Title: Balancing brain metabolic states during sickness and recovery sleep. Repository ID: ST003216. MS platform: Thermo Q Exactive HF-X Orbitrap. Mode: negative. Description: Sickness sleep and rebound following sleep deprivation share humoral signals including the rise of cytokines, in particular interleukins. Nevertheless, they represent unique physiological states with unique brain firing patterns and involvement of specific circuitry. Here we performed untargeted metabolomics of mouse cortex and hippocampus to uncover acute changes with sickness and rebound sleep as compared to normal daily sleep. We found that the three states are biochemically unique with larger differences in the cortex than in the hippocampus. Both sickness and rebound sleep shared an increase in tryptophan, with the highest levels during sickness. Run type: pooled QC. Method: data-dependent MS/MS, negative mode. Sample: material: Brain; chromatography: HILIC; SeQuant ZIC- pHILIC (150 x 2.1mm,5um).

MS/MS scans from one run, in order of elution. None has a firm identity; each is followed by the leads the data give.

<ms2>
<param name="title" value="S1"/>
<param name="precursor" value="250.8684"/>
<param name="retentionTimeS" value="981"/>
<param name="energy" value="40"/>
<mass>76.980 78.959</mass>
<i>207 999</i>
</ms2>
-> Reads as inorganic or metal-containing ion. A better scan would help confirm this. (p = 0.78)

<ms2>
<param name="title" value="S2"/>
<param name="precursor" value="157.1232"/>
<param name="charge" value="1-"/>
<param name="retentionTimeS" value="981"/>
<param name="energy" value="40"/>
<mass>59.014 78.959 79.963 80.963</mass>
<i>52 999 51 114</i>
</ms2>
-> Best ion formula, uncertain: C9H17O2-. Much of the strong signal is not assigned to this ion. The spectrum may be mixed.

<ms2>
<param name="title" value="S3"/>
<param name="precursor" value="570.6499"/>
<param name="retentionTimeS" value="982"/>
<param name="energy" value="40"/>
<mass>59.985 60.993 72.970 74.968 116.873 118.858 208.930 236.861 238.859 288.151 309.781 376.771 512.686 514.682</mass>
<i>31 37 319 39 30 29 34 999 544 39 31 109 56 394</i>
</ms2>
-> Reads as inorganic or metal-containing ion. (p = 0.65)

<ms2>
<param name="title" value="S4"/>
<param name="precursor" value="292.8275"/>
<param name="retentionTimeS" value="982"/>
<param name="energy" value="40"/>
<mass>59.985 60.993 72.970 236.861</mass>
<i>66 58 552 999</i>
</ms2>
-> Reads as inorganic or metal-containing ion. (p = 0.80)

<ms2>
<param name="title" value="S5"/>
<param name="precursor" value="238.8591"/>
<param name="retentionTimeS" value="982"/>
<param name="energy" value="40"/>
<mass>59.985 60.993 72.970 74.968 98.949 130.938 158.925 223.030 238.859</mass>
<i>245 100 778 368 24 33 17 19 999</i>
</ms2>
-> Reads as inorganic or metal-containing ion. (p = 0.80)

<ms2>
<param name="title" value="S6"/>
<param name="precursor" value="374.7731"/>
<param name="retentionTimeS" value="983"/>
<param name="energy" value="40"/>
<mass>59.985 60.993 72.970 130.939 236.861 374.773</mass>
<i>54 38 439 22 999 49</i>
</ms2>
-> Reads as inorganic or metal-containing ion. (p = 0.80)

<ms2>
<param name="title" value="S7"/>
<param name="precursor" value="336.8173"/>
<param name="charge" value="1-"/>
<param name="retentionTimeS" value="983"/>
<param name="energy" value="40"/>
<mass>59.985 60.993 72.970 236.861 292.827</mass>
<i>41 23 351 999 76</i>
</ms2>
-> Reads as inorganic or metal-containing ion. (p = 0.80)

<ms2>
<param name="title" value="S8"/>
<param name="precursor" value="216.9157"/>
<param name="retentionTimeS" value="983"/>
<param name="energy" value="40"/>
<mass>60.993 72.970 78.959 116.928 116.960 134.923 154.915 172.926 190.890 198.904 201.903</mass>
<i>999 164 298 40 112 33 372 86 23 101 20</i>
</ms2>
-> Reads as inorganic or metal-containing ion. (p = 0.80)
